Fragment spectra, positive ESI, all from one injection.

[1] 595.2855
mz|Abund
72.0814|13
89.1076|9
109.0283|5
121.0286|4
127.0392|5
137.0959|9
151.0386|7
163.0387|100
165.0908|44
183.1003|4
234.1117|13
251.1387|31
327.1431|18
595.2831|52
Best ion formula, uncertain: C29H43N2O11+. This ion alone may not settle the call. Estimated probability 0.58. Observed at 260 s.
Annotated peaks: 72.0814 C4H10N+; 89.1076 C4H13N2+; 109.0283 C6H5O2+; 121.0286 C7H5O2+; 127.0392 C6H7O3+; 137.0959 C9H13O+; 151.0386 C8H7O3+; 163.0387 C9H7O3+; 165.0908 C10H13O2+; 234.1117 C13H16NO3+; 251.1387 C13H19N2O3+; 327.1431 C16H23O7+; 595.2831 C29H43N2O11+ precursor

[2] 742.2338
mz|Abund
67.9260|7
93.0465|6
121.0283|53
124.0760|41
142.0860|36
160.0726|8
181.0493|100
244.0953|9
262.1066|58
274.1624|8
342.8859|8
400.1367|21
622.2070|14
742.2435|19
Best ion formula, uncertain: C36H40NO16+. Estimated probability 0.53. Observed at 257 s.
Annotated peaks: 121.0283 C7H5O2+; 181.0493 C9H9O4+; 262.1066 C14H16NO4+; 400.1367 C18H24O10+•

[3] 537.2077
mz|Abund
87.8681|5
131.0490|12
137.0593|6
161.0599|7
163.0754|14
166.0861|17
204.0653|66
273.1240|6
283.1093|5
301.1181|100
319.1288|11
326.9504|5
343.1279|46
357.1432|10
Best ion formula, uncertain: C25H33N2O11+. Estimated probability 0.70. Observed at 250 s.
Annotated peaks: 131.0490 C9H7O+; 137.0593 C8H9O2+; 161.0599 C10H9O2+; 163.0754 C10H11O2+; 166.0861 C9H12NO2+; 204.0653 C11H10NO3+; 273.1240 C15H17N2O3+; 301.1181 C16H17N2O4+; 319.1288 C16H19N2O5+; 343.1279 C18H19N2O5+ (C7H14O6 lost); 357.1432 C19H21N2O5+ (C6H12O6 lost)

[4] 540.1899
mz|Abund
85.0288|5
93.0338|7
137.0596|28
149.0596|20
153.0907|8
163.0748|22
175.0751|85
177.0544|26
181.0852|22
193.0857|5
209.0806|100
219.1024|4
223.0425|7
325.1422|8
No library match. Candidate ion formulas, none certain: C21H34NO15+, score 0.37. Small ions: 93.0338 C6H5O+, 85.0288 C4H5O2+. Observed at 250 s.

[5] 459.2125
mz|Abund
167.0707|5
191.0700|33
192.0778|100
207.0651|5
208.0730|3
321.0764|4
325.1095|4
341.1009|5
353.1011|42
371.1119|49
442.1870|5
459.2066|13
Best ion formula, uncertain: C24H31N2O7+. Estimated probability 0.69. Observed at 262 s.
Annotated peaks: 167.0707 C9H11O3+; 191.0700 C11H11O3+; 192.0778 C11H12O3+•; 207.0651 C11H11O4+; 341.1009 C19H17O6+ (C5H14N2O lost); 371.1119 C20H19O7+ (C4H12N2 lost); 442.1870 C24H28NO7+ (NH3 lost); 459.2066 C24H31N2O7+ precursor

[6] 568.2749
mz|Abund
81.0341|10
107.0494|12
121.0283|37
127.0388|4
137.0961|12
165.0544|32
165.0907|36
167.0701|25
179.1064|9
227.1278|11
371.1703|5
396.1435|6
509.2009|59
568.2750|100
Likely formula C28H38O11 ([M+NH4]+, ion C28H42NO11+). A better scan would help confirm this. Estimated probability 0.82. Observed at 264 s.
Annotated peaks: 81.0341 C5H5O+; 107.0494 C7H7O+; 121.0283 C7H5O2+; 127.0388 C6H7O3+; 137.0961 C9H13O+; 165.0544 C9H9O3+; 165.0907 C10H13O2+; 167.0701 C9H11O3+; 179.1064 C11H15O2+; 227.1278 C12H19O4+; 371.1703 C18H27O8+ (C10H15NO3 lost); 509.2009 C25H33O11+ (C3H9N lost); 568.2750 C28H42NO11+ precursor

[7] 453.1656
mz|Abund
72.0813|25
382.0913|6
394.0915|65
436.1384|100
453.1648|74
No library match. Candidate ion formulas, none certain: C24H25N2O7+, score 0.64; C19H30N2NaO7S+, score 0.17; C16H31N4O7P2+, score 0.08. Under C24H25N2O7+: fragment formulas: 436.1384 C24H22NO7+, 394.0915 C21H16NO7+, 382.0913 C20H16NO7+, 72.0813 C4H10N+. Neutral losses: NH3 to 436.1384, C3H9N to 394.0915. Observed at 259 s.

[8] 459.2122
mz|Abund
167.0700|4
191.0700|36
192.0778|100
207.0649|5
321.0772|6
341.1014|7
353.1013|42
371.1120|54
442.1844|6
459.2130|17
Best ion formula, uncertain: C24H31N2O7+. Estimated probability 0.69. Observed at 252 s.
Annotated peaks: 167.0700 C9H11O3+; 191.0700 C11H11O3+; 192.0778 C11H12O3+•; 207.0649 C11H11O4+; 341.1014 C19H17O6+ (C5H14N2O lost); 371.1120 C20H19O7+ (C4H12N2 lost); 442.1844 C24H28NO7+ (NH3 lost); 459.2130 C24H31N2O7+ precursor

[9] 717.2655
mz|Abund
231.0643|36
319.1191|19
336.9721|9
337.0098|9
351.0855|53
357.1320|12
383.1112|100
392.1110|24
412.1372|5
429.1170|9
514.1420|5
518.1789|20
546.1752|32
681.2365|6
Likely formula C38H40N2O12 ([M+H]+, ion C38H41N2O12+). Likely class: Aryltetralin lignans. Estimated probability 0.88. Observed at 263 s.
Annotated peaks: 231.0643 C13H11O4+; 319.1191 C20H17NO3+•; 351.0855 C20H15O6+; 357.1320 C20H21O6+; 383.1112 C21H19O7+; 392.1110 C19H20O9+•; 412.1372 C22H22NO7+; 429.1170 C22H21O9+; 518.1789 C29H28NO8+ (C9H13NO4 lost); 546.1752 C30H28NO9+ (C8H13NO3 lost)
Structure candidates for C38H40N2O12 [M+H]+, most likely first: 20% COc1cc(C2c3c(cc(OC)c(O)c3OC)C=C(C(=O)NCC(O)c3ccc(O)cc3)C2C(=O)NCC(O)c2ccc(O)cc2)cc(OC)c1O (in silico); 80% none of these

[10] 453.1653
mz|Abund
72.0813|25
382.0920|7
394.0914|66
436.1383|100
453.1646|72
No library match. Candidate ion formulas, none certain: C24H25N2O7+, score 0.83. Under C24H25N2O7+: main product ions: 436.1383 C24H22NO7+, 394.0914 C21H16NO7+, 382.0920 C20H16NO7+, 72.0813 C4H10N+. Neutral losses: NH3 to 436.1383, C3H9N to 394.0914. Observed at 250 s.

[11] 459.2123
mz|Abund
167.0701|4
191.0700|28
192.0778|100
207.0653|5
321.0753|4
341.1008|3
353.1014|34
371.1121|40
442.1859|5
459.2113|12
Best ion formula, uncertain: C24H31N2O7+. Estimated probability 0.69. Observed at 261 s.
Annotated peaks: 191.0700 C11H11O3+; 192.0778 C11H12O3+•; 207.0653 C11H11O4+; 371.1121 C20H19O7+ (C4H12N2 lost); 442.1859 C24H28NO7+ (NH3 lost); 459.2113 C24H31N2O7+ precursor

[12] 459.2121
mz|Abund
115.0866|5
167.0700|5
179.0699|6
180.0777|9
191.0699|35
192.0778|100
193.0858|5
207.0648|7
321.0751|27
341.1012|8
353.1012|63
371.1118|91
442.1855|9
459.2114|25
Best ion formula, uncertain: C24H31N2O7+. Estimated probability 0.69. Observed at 251 s.
Annotated peaks: 115.0866 C5H11N2O+; 167.0700 C9H11O3+; 179.0699 C10H11O3+; 191.0699 C11H11O3+; 192.0778 C11H12O3+•; 193.0858 C11H13O3+; 207.0648 C11H11O4+; 341.1012 C19H17O6+ (C5H14N2O lost); 371.1118 C20H19O7+ (C4H12N2 lost); 442.1855 C24H28NO7+ (NH3 lost); 459.2114 C24H31N2O7+ precursor

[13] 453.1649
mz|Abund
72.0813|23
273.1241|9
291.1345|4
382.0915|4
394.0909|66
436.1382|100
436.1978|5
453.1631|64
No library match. Candidate ion formulas, none certain: C24H25N2O7+, score 0.78; C22H27F2N2O4S+, score 0.17. Under C24H25N2O7+: assigned ions: 436.1382 C24H22NO7+, 394.0909 C21H16NO7+, 291.1345 C15H19N2O4+, 273.1241 C15H17N2O3+, 72.0813 C4H10N+. Neutral losses: NH3 to 436.1382, C3H9N to 394.0909. Observed at 253 s.

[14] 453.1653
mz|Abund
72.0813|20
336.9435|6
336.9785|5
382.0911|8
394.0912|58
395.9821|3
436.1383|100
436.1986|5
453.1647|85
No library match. Candidate ion formulas, none certain: C24H25N2O7+, score 0.88; C16H29N4O9S+, score 0.08. Under C24H25N2O7+: assigned ions: 436.1383 C24H22NO7+, 394.0912 C21H16NO7+, 382.0911 C20H16NO7+, 72.0813 C4H10N+. Neutral losses: NH3 to 436.1383, C3H9N to 394.0912. Observed at 251 s.

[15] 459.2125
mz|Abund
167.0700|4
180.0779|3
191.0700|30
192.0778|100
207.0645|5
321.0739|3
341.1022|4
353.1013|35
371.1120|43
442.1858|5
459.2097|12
Best ion formula, uncertain: C24H31N2O7+. Estimated probability 0.69. Observed at 258 s.
Annotated peaks: 191.0700 C11H11O3+; 192.0778 C11H12O3+•; 207.0645 C11H11O4+; 341.1022 C19H17O6+ (C5H14N2O lost); 371.1120 C20H19O7+ (C4H12N2 lost); 442.1858 C24H28NO7+ (NH3 lost); 459.2097 C24H31N2O7+ precursor

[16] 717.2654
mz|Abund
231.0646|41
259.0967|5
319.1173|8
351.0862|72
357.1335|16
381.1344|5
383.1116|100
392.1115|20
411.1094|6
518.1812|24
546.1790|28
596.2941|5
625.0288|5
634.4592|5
Likely formula C38H40N2O12 ([M+H]+, ion C38H41N2O12+). Likely class: Aryltetralin lignans. Estimated probability 0.89. Observed at 264 s.
Annotated peaks: 231.0646 C13H11O4+; 259.0967 C15H15O4+; 319.1173 C17H19O6+; 351.0862 C20H15O6+; 357.1335 C20H21O6+; 383.1116 C21H19O7+; 392.1115 C22H18NO6+; 518.1812 C29H28NO8+ (C9H13NO4 lost)
Structure candidates for C38H40N2O12 [M+H]+, most likely first: 20% COc1cc(C2c3c(cc(OC)c(O)c3OC)C=C(C(=O)NCC(O)c3ccc(O)cc3)C2C(=O)NCC(O)c2ccc(O)cc2)cc(OC)c1O (in silico); 80% none of these

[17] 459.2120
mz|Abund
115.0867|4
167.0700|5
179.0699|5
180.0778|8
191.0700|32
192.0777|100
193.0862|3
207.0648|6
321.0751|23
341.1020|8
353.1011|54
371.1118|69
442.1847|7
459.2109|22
Best ion formula, uncertain: C24H31N2O7+. Estimated probability 0.69. Observed at 250 s.
Annotated peaks: 167.0700 C9H11O3+; 179.0699 C10H11O3+; 191.0700 C11H11O3+; 192.0777 C11H12O3+•; 207.0648 C11H11O4+; 341.1020 C19H17O6+ (C5H14N2O lost); 371.1118 C20H19O7+ (C4H12N2 lost); 442.1847 C24H28NO7+ (NH3 lost); 459.2109 C24H31N2O7+ precursor

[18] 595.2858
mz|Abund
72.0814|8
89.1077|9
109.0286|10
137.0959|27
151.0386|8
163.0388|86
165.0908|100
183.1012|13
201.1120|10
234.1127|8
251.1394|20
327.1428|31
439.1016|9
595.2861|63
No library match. Candidate ion formulas, none certain: C29H43N2O11+, score 0.51. Under C29H43N2O11+: fragments: 327.1428 C16H23O7+, 251.1394 C13H19N2O3+, 234.1127 C13H16NO3+, 201.1120 C10H17O4+, 183.1012 C10H15O3+, 165.0908 C10H13O2+, 163.0388 C9H7O3+, 151.0386 C8H7O3+, 137.0959 C9H13O+, 109.0286 C6H5O2+, 89.1077 C4H13N2+, 72.0814 C4H10N+. Observed at 259 s.

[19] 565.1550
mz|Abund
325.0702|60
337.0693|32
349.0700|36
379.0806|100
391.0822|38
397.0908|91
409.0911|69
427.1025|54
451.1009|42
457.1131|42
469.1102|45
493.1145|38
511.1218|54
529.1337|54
Ion formula C26H29O14+; adduct and structure open. Likely class: Flavonoids. Estimated probability 1.00. Observed at 251 s.
Annotated peaks: 325.0702 C18H13O6+; 337.0693 C19H13O6+; 397.0908 C21H17O8+ (C5H12O6 lost); 427.1025 C22H19O9+ (C4H10O5 lost); 451.1009 C24H19O9+ (C2H10O5 lost); 457.1131 C23H21O10+ (C3H8O4 lost); 511.1218 C26H23O11+ (3 H2O lost); 529.1337 C26H25O12+ (2 H2O lost)

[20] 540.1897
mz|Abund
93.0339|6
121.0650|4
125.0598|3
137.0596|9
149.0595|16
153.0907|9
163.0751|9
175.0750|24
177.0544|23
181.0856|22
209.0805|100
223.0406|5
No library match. Candidate ion formulas, none certain: C21H34NO15+, score 0.45. Small ions: 137.0596 C8H9O2+, 93.0339 C6H5O+. Observed at 253 s.

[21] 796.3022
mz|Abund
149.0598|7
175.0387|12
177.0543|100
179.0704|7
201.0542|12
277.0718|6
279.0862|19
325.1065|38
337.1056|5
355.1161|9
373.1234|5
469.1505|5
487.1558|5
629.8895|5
Likely formula C37H46O18 ([M+NH4]+, ion C37H50NO18+). Estimated probability 0.85. Observed at 261 s.
Annotated peaks: 149.0598 C9H9O2+; 175.0387 C10H7O3+; 177.0543 C10H9O3+; 179.0704 C10H11O3+; 201.0542 C12H9O3+; 279.0862 C14H15O6+; 325.1065 C19H17O5+; 337.1056 C20H17O5+; 355.1161 C20H19O6+; 469.1505 C25H25O9+

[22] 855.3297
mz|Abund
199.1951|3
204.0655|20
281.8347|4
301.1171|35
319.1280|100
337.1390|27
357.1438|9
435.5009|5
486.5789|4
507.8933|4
Likely formula C41H50N4O16 ([M+H]+, ion C41H51N4O16+). Estimated probability 0.76. Observed at 255 s.
Annotated peaks: 204.0655 C11H10NO3+; 301.1171 C16H17N2O4+; 319.1280 C16H19N2O5+; 337.1390 C16H21N2O6+; 357.1438 C19H21N2O5+

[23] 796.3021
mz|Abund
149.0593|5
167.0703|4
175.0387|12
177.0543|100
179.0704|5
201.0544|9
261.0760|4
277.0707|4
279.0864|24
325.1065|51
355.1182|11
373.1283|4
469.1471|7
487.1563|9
Likely formula C37H46O18 ([M+NH4]+, ion C37H50NO18+). Likely class: Lignan glycosides. Estimated probability 0.86. Observed at 263 s.
Annotated peaks: 149.0593 C9H9O2+; 167.0703 C9H11O3+; 175.0387 C10H7O3+; 177.0543 C10H9O3+; 179.0704 C10H11O3+; 201.0544 C12H9O3+; 261.0760 C14H13O5+; 277.0707 C14H13O6+; 279.0864 C14H15O6+; 325.1065 C19H17O5+; 355.1182 C20H19O6+; 373.1283 C20H21O7+; 469.1471 C25H25O9+

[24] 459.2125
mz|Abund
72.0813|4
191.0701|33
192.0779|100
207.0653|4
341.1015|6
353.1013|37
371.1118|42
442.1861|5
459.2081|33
Best ion formula, uncertain: C24H31N2O7+. Estimated probability 0.69. Observed at 257 s.
Annotated peaks: 72.0813 C4H10N+; 191.0701 C11H11O3+; 192.0779 C11H12O3+•; 341.1015 C19H17O6+ (C5H14N2O lost); 371.1118 C20H19O7+ (C4H12N2 lost); 442.1861 C24H28NO7+ (NH3 lost); 459.2081 C24H31N2O7+ precursor

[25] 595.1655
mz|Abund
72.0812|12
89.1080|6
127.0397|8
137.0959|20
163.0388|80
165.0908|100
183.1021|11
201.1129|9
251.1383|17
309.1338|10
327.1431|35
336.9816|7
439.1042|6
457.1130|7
Best ion formula, uncertain: C27H31O15+. Estimated probability 0.80. Observed at 257 s.
Annotated peaks: 127.0397 C6H7O3+; 137.0959 C9H13O+; 163.0388 C9H7O3+; 165.0908 C10H13O2+; 183.1021 C10H15O3+; 201.1129 C10H17O4+; 309.1338 C16H21O6+; 327.1431 C16H23O7+; 457.1130 C23H21O10+ (C4H10O5 lost)

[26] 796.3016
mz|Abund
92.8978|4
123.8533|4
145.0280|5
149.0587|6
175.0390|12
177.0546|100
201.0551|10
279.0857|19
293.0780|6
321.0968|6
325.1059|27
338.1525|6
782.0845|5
Likely formula C37H46O18 ([M+NH4]+, ion C37H50NO18+). Estimated probability 0.84. Observed at 262 s.
Annotated peaks: 145.0280 C9H5O2+; 149.0587 C9H9O2+; 175.0390 C10H7O3+; 177.0546 C10H9O3+; 201.0551 C12H9O3+; 279.0857 C14H15O6+; 321.0968 C16H17O7+; 325.1059 C19H17O5+; 338.1525 C24H20NO+

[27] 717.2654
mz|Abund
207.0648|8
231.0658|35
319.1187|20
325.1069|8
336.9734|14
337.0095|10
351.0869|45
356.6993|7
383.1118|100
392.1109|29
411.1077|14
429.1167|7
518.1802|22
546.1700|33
Likely formula C38H40N2O12 ([M+H]+, ion C38H41N2O12+). Likely class: Aryltetralin lignans. Estimated probability 0.87. Observed at 262 s.
Annotated peaks: 207.0648 C11H11O4+; 231.0658 C13H11O4+; 325.1069 C19H17O5+; 351.0869 C20H15O6+; 383.1118 C21H19O7+; 392.1109 C19H20O9+•; 411.1077 C22H19O8+; 429.1167 C22H21O9+; 518.1802 C29H28NO8+ (C9H13NO4 lost)
Structure candidates for C38H40N2O12 [M+H]+, most likely first: 20% COc1cc(C2c3c(cc(OC)c(O)c3OC)C=C(C(=O)NCC(O)c3ccc(O)cc3)C2C(=O)NCC(O)c2ccc(O)cc2)cc(OC)c1O (in silico); 80% none of these

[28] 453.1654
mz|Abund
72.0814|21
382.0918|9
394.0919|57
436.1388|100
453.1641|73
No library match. Candidate ion formulas, none certain: C24H25N2O7+, score 0.70; C21H26FN2O8+, score 0.15. Under C24H25N2O7+: assigned ions: 436.1388 C24H22NO7+, 394.0919 C21H16NO7+, 382.0918 C20H16NO7+, 72.0814 C4H10N+. Neutral losses: NH3 to 436.1388, C3H9N to 394.0919. Observed at 261 s.

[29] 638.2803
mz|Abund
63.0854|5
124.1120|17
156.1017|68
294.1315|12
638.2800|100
Best ion formula, uncertain: C31H44NO13+. This ion alone may not settle the call. Estimated probability 0.59. Observed at 265 s.
Annotated peaks: 124.1120 C8H14N+; 156.1017 C8H14NO2+; 638.2800 C31H44NO13+ precursor

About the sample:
Species: Capsicum annuum
MS platform: Orbitrap Fusion
Setting: botanical garden, adult live plants
Material: stem
Dataset: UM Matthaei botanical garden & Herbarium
